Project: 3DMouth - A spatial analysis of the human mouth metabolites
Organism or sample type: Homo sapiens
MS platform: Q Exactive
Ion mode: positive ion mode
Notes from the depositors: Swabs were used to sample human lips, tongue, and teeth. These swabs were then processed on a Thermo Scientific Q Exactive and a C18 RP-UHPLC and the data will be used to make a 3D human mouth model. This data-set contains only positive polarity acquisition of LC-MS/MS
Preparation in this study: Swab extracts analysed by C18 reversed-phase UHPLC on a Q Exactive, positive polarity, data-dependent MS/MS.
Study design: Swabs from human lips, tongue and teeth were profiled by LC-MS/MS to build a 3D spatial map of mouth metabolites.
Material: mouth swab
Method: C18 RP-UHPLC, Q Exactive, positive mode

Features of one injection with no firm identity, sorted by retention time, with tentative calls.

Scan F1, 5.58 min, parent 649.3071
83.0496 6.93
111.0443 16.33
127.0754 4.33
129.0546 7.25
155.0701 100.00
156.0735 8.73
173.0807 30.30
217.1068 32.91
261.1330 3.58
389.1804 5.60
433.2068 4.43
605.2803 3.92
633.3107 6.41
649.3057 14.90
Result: Best ion formula, uncertain: C30H49O15+.
Possible structures for C30H48O15 [M+H]+ (probability): O=C1CCCCC(=O)OCCOCCOC(=O)CCCCC(=O)OCCOCCOC(=O)CCCCC(=O)OCCOCCO1 (in silico) 0.22; not listed 0.78
Fragment ions: 83.0496: C5H7O+; 111.0443: C6H7O2+; 127.0754: C7H11O2+; 129.0546: C6H9O3+; 173.0807: C8H13O4+; 217.1068: C10H17O5+; 389.1804: C18H29O9+; 433.2068: C20H33O10+; 649.3057: C30H49O15+ (precursor)

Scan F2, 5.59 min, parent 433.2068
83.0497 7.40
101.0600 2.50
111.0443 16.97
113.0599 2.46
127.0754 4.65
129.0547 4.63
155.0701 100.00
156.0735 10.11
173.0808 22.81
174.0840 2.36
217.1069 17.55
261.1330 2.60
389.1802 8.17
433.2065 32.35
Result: [M+H]+ of C20H32O10; best candidate, uncertain: 1,4,7,14,17,20-hexaoxacyclohexacosane-8,13,21,26-tetrone, O=C1CCCCC(=O)OCCOCCOC(=O)CCCCC(=O)OCCOCCO1. Likely class: Carboxylic acids and derivatives.
Possible structures for C20H32O10 [M+H]+ (probability): 1,4,7,14,17,20-hexaoxacyclohexacosane-8,13,21,26-tetrone, O=C1CCCCC(=O)OCCOCCOC(=O)CCCCC(=O)OCCOCCO1 0.67; not listed 0.33
Fragment ions: 83.0497: C5H7O+; 111.0443: C6H7O2+; 127.0754: C7H11O2+; 129.0547: C6H9O3+; 173.0808: C8H13O4+; 217.1069: C10H17O5+; 389.1802: C18H29O9+ loss of C2H4O; 433.2065: C20H33O10+ (precursor)

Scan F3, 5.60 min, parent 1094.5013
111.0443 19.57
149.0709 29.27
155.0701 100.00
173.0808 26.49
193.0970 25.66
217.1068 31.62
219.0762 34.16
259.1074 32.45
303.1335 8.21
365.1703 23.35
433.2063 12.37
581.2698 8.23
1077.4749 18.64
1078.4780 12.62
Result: Precursor loses NH3 to 1077.4749.

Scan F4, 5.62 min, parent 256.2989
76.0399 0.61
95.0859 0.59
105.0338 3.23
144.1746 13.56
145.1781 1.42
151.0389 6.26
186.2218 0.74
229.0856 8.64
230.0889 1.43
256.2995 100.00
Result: Best ion formula, uncertain: C17H38N+.

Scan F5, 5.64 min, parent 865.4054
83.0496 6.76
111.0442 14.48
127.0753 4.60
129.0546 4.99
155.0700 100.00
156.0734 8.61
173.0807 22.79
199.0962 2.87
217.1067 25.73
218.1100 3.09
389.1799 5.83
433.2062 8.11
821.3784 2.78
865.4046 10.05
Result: Best ion formula, uncertain: C40H65O20+.
Fragment ions: 83.0496: C5H7O+; 111.0442: C6H7O2+; 127.0753: C7H11O2+; 129.0546: C6H9O3+; 173.0807: C8H13O4+; 217.1067: C10H17O5+; 389.1799: C18H29O9+; 433.2062: C20H33O10+; 865.4046: C40H65O20+ (precursor)

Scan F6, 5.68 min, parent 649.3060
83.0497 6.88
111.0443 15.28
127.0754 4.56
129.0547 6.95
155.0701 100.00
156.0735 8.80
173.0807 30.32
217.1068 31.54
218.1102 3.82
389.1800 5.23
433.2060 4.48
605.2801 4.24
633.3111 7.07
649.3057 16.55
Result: Best ion formula, uncertain: C30H49O15+.
Possible structures for C30H48O15 [M+H]+ (probability): O=C1CCCCC(=O)OCCOCCOC(=O)CCCCC(=O)OCCOCCOC(=O)CCCCC(=O)OCCOCCO1 (in silico) 0.22; not listed 0.78
Fragment ions: 83.0497: C5H7O+; 111.0443: C6H7O2+; 127.0754: C7H11O2+; 129.0547: C6H9O3+; 173.0807: C8H13O4+; 217.1068: C10H17O5+; 389.1800: C18H29O9+; 433.2060: C20H33O10+; 605.2801: C28H45O14+ loss of C2H4O; 649.3057: C30H49O15+ (precursor)

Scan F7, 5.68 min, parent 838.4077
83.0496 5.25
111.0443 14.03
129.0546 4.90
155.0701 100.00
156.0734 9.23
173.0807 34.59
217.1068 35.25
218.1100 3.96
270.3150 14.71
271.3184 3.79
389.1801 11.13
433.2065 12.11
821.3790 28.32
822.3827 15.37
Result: C38H64NO19+; most likely C38H60O19 as [M+NH4]+. No structure assigned.
Fragment ions: 83.0496: C5H7O+; 111.0443: C6H7O2+; 129.0546: C6H9O3+; 173.0807: C8H13O4+; 217.1068: C10H17O5+; 270.3150: C18H40N+; 389.1801: C18H29O9+; 433.2065: C20H33O10+; 821.3790: C38H61O19+ loss of NH3; 822.3827: C37H60NO19+ loss of CH4

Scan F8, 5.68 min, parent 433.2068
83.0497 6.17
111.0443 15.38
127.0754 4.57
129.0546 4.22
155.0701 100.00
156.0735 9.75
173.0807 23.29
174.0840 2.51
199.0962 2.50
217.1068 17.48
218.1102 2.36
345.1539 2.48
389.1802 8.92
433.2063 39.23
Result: [M+H]+ of C20H32O10; best candidate, uncertain: 1,4,7,14,17,20-hexaoxacyclohexacosane-8,13,21,26-tetrone, O=C1CCCCC(=O)OCCOCCOC(=O)CCCCC(=O)OCCOCCO1. Likely class: Carboxylic acids and derivatives.
Possible structures for C20H32O10 [M+H]+ (probability): 1,4,7,14,17,20-hexaoxacyclohexacosane-8,13,21,26-tetrone, O=C1CCCCC(=O)OCCOCCOC(=O)CCCCC(=O)OCCOCCO1 0.67; not listed 0.33
Fragment ions: 83.0497: C5H7O+; 111.0443: C6H7O2+; 127.0754: C7H11O2+; 129.0546: C6H9O3+; 173.0807: C8H13O4+; 217.1068: C10H17O5+; 389.1802: C18H29O9+ loss of C2H4O; 433.2063: C20H33O10+ (precursor)

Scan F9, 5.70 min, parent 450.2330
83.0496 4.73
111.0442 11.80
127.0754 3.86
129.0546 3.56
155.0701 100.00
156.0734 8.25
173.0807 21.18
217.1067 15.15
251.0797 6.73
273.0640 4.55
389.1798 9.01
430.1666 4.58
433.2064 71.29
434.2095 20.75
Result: Likely 1,4,7,14,17,20-hexaoxacyclohexacosane-8,13,21,26-tetrone, O=C1CCCCC(=O)OCCOCCOC(=O)CCCCC(=O)OCCOCCO1 (C20H32O10, [M+NH4]+). Likely class: Carboxylic acids and derivatives.
Possible structures for C20H32O10 [M+NH4]+ (probability): 1,4,7,14,17,20-hexaoxacyclohexacosane-8,13,21,26-tetrone, O=C1CCCCC(=O)OCCOCCOC(=O)CCCCC(=O)OCCOCCO1 0.74; not listed 0.26
Fragment ions: 83.0496: C5H7O+; 111.0442: C6H7O2+; 173.0807: C8H13O4+; 217.1067: C10H17O5+; 389.1798: C18H29O9+ loss of C2H7NO; 433.2064: C20H33O10+ loss of NH3

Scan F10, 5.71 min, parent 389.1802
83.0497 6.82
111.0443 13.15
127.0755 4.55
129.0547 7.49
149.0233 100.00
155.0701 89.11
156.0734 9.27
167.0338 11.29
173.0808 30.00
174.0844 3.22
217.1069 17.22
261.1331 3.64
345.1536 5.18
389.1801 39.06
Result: [M+H]+ of C18H28O9; best candidate, uncertain: 1,4,7,14,17-pentaoxacyclotricosane-8,13,18,23-tetrone, O=C1CCCCC(=O)OCCOC(=O)CCCCC(=O)OCCOCCO1.
Possible structures for C18H28O9 [M+H]+ (probability): 1,4,7,14,17-pentaoxacyclotricosane-8,13,18,23-tetrone, O=C1CCCCC(=O)OCCOC(=O)CCCCC(=O)OCCOCCO1 0.65; not listed 0.35
Fragment ions: 83.0497: C5H7O+; 111.0443: C6H7O2+; 127.0755: C7H11O2+; 129.0547: C6H9O3+; 149.0233: C8H5O3+; 167.0338: C8H7O4+; 173.0808: C8H13O4+; 217.1069: C10H17O5+; 345.1536: C16H25O8+ loss of C2H4O; 389.1801: C18H29O9+ (precursor)

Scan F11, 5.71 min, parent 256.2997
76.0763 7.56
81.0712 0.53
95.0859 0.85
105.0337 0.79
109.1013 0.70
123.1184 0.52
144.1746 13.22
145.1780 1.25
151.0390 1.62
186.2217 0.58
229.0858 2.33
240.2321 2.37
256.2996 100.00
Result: The ion is C17H38N+.

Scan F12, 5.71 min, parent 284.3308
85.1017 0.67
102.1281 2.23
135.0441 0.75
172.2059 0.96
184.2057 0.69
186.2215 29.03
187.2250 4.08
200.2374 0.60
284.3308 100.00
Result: Best ion formula, uncertain: C19H42N+.
Fragment ions: 102.1281: C6H16N+; 186.2215: C12H28N+ loss of C7H14; 284.3308: C19H42N+ (precursor)

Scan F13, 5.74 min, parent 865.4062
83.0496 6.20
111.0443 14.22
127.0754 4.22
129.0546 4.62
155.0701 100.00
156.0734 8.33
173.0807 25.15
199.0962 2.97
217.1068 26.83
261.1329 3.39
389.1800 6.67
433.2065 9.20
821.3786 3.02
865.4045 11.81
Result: C40H65O20+; most likely C40H64O20 as [M+H]+. No structure assigned.
Possible structures for C40H64O20 [M+H]+ (probability): O=C1CCCCC(=O)OCCOCCOC(=O)CCCCC(=O)OCCOCCOC(=O)CCCCC(=O)OCCOCCOC(=O)CCCCC(=O)OCCOCCO1 (in silico) 0.20; not listed 0.80
Fragment ions: 83.0496: C5H7O+; 111.0443: C6H7O2+; 127.0754: C7H11O2+; 129.0546: C6H9O3+; 173.0807: C8H13O4+; 217.1068: C10H17O5+; 389.1800: C18H29O9+; 433.2065: C20H33O10+; 865.4045: C40H65O20+ (precursor)

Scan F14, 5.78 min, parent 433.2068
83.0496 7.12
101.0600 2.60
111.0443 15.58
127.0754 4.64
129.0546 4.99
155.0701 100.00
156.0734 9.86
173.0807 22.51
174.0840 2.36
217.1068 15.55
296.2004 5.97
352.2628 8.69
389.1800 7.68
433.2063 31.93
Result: [M+H]+ of C20H32O10; best candidate, uncertain: 1,4,7,14,17,20-hexaoxacyclohexacosane-8,13,21,26-tetrone, O=C1CCCCC(=O)OCCOCCOC(=O)CCCCC(=O)OCCOCCO1. Likely class: Carboxylic acids and derivatives.
Possible structures for C20H32O10 [M+H]+ (probability): 1,4,7,14,17,20-hexaoxacyclohexacosane-8,13,21,26-tetrone, O=C1CCCCC(=O)OCCOCCOC(=O)CCCCC(=O)OCCOCCO1 0.67; not listed 0.33
Fragment ions: 83.0496: C5H7O+; 111.0443: C6H7O2+; 127.0754: C7H11O2+; 129.0546: C6H9O3+; 173.0807: C8H13O4+; 217.1068: C10H17O5+; 389.1800: C18H29O9+ loss of C2H4O; 433.2063: C20H33O10+ (precursor)

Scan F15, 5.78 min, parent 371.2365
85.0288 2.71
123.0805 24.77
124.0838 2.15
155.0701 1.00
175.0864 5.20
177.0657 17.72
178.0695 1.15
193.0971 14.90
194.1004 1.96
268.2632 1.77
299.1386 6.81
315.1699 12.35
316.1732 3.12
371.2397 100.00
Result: By mass alone: 85.0288 C4H5O2+. Ranked ion formulas (unconfirmed): C19H35N2O3S+ 0.27.
